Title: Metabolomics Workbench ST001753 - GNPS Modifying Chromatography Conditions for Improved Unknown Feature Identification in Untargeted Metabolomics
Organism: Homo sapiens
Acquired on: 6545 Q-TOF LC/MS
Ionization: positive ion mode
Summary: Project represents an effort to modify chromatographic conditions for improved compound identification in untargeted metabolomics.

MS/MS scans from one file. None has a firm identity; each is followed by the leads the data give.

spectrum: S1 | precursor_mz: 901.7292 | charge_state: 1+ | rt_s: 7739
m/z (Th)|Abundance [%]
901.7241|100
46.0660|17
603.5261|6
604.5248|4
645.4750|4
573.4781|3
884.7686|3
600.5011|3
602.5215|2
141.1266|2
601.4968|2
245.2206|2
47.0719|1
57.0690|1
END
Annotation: Fragments with one fitting formula: 57.0690 C4H9+, 46.0660 C2H8N+.

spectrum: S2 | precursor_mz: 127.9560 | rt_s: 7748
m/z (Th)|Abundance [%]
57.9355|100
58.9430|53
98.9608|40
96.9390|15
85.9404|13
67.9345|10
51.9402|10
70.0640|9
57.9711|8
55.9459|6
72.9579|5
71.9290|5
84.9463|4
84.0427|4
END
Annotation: Reads as inorganic or metal-containing ion. (p = 0.80)

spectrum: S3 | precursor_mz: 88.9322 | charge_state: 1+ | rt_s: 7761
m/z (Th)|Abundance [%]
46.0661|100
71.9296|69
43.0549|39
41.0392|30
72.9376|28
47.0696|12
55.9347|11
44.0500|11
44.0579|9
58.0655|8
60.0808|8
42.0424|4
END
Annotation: Likely iron adduct ion: FeHO2+. (p = 0.97)

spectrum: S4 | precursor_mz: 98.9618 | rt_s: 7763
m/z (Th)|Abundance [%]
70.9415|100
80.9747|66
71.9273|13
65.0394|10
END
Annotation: Reads as inorganic or metal-containing ion. (p = 0.80)

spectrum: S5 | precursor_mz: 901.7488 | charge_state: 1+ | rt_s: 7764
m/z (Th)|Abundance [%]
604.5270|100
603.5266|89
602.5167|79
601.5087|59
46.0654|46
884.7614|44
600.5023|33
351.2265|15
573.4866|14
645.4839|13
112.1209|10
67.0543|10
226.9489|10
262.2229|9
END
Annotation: Fragments with one fitting formula: 67.0543 C5H7+, 46.0654 C2H8N+.

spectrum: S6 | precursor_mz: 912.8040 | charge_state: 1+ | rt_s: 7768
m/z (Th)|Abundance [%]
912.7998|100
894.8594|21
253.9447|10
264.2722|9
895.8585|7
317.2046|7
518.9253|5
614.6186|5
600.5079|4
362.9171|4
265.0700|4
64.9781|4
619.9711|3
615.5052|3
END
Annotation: Best ion formula, uncertain: C58H106NO6+.

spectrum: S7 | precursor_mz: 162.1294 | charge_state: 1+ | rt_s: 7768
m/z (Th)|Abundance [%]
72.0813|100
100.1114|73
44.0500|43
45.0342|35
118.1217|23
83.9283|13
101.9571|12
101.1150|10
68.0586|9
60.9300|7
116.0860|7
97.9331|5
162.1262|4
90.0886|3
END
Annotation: Fragments with one fitting formula: 100.1114 C6H14N+, 44.0500 C2H6N+.

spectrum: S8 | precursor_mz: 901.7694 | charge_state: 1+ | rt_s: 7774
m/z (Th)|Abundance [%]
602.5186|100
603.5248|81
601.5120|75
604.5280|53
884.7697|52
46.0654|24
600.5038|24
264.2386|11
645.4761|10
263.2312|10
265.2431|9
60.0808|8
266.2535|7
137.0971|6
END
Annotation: Fragments with one fitting formula: 60.0808 C3H10N+, 46.0654 C2H8N+.

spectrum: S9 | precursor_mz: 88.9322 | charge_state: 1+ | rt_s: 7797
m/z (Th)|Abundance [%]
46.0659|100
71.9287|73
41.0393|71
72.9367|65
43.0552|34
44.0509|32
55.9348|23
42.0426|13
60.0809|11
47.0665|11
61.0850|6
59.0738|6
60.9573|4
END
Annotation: Likely iron adduct ion: FeHO2+. (p = 0.97)

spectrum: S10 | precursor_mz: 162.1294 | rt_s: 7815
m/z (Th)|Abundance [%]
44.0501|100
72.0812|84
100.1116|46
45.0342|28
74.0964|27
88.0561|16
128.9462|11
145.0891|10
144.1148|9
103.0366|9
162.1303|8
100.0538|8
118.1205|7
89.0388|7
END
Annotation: Fragments with one fitting formula: 100.1116 C6H14N+, 89.0388 C7H5+, 74.0964 C4H12N+, 44.0501 C2H6N+.

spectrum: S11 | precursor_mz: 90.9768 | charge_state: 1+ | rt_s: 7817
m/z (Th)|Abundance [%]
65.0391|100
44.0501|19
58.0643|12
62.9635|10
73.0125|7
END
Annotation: Unknown.

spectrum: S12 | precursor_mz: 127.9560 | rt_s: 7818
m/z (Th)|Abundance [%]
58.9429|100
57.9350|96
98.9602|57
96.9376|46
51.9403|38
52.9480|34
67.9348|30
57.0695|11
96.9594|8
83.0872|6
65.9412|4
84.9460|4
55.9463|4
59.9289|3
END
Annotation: Reads as inorganic or metal-containing ion. (p = 0.80)

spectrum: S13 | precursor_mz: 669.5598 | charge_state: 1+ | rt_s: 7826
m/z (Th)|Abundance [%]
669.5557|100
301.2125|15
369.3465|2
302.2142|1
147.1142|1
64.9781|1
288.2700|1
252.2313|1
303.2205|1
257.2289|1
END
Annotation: Tentatively the lipid CE 18:3 (C45H74O2, [M+Na]+). (p = 0.53).
Peak formulas, by exact mass: 669.5557 C45H74NaO2+ (precursor); 301.2125 C18H30NaO2+

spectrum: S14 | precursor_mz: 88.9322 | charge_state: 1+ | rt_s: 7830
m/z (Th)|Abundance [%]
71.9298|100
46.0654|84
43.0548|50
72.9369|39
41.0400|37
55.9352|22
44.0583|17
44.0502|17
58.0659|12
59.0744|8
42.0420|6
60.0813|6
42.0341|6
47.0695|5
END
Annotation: Likely iron adduct ion: FeHO2+. (p = 0.97)

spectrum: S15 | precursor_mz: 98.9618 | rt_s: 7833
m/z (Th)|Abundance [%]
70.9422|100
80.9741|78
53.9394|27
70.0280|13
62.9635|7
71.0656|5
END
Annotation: Reads as inorganic or metal-containing ion. (p = 0.80)

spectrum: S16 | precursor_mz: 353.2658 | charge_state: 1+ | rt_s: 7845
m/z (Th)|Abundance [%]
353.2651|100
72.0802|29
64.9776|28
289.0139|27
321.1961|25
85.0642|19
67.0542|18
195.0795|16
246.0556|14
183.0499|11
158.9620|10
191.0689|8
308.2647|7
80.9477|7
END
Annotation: Fragments with one fitting formula: 72.0802 C4H10N+, 67.0542 C5H7+.

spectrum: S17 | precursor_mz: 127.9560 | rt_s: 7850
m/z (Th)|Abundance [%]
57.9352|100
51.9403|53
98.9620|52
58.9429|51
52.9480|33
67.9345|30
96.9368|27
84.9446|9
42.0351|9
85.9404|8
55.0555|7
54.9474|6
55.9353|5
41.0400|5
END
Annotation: Reads as inorganic or metal-containing ion. (p = 0.80)

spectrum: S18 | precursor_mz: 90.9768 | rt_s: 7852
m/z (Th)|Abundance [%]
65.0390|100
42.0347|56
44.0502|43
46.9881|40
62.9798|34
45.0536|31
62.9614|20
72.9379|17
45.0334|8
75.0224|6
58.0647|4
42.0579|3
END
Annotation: Not annotated.

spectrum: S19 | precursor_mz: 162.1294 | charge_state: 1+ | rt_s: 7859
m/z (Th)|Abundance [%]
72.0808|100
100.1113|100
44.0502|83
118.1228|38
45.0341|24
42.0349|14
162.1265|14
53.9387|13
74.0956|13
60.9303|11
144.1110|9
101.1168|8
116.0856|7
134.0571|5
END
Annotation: Fragments with one fitting formula: 100.1113 C6H14N+, 74.0956 C4H12N+, 72.0808 C4H10N+, 44.0502 C2H6N+, 42.0349 C2H4N+.

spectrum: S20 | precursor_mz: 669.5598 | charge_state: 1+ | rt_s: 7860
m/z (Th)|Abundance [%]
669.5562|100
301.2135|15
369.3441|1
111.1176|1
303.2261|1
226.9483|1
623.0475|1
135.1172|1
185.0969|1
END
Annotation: Likely the lipid CE 18:3 (C45H74O2, [M+Na]+). (p = 0.80).
Peak formulas, by exact mass: 669.5562 C45H74NaO2+ (precursor); 135.1172 C10H15+; 111.1176 C8H15+

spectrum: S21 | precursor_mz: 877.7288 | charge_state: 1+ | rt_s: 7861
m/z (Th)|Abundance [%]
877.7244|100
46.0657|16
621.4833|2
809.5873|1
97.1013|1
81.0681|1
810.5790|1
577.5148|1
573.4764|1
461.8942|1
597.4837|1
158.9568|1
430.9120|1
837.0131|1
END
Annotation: Fragments with one fitting formula: 97.1013 C7H13+, 46.0657 C2H8N+.

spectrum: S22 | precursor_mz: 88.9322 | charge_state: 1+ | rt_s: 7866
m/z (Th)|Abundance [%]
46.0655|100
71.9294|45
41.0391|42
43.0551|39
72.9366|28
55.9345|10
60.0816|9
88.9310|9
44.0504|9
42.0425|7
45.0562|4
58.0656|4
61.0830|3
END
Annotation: Likely iron adduct ion: FeHO2+. (p = 0.97)

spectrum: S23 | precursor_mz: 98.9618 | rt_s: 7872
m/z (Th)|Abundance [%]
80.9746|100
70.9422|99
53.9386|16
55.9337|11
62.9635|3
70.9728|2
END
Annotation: Reads as inorganic or metal-containing ion. (p = 0.80)

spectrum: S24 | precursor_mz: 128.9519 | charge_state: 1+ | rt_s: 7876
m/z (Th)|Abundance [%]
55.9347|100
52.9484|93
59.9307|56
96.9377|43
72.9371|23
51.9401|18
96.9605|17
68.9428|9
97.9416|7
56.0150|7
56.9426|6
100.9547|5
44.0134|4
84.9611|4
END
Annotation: Reads as inorganic or metal-containing ion. (p = 0.80)

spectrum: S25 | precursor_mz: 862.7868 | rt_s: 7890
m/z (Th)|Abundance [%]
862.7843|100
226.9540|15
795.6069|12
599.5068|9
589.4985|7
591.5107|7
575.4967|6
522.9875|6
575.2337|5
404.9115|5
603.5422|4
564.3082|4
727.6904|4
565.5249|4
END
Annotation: Best ion formula, uncertain: C54H104NO6+.

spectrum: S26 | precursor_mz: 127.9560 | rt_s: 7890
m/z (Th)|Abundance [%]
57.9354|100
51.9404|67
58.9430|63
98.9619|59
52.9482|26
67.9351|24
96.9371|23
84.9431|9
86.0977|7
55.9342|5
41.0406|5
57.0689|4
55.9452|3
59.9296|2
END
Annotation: Reads as inorganic or metal-containing ion. (p = 0.80)

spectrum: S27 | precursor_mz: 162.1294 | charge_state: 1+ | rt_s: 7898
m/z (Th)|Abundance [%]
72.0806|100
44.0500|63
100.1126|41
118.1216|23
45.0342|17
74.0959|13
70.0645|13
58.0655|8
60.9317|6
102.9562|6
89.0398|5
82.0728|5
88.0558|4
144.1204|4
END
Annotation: Fragments with one fitting formula: 74.0959 C4H12N+, 72.0806 C4H10N+, 58.0655 C3H8N+, 44.0500 C2H6N+.

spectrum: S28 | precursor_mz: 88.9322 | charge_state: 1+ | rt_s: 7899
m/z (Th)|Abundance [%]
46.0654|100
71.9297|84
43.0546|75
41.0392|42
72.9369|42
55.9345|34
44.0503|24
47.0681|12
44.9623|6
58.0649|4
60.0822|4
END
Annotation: Likely iron adduct ion: FeHO2+. (p = 0.97)

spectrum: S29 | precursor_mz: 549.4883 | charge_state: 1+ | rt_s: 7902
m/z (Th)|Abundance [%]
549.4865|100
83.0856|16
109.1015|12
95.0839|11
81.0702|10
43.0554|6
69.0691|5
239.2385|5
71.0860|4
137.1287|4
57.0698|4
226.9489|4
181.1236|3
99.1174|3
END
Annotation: Likely formula C35H66O5 ([M+H-H2O]+, ion C35H65O4+). (p = 0.74).
Peak formulas, by exact mass: 549.4865 C35H65O4+ (precursor); 109.1015 C8H13+; 99.1174 C7H15+; 83.0856 C6H11+; 81.0702 C6H9+; 71.0860 C5H11+; 69.0691 C5H9+; 57.0698 C4H9+
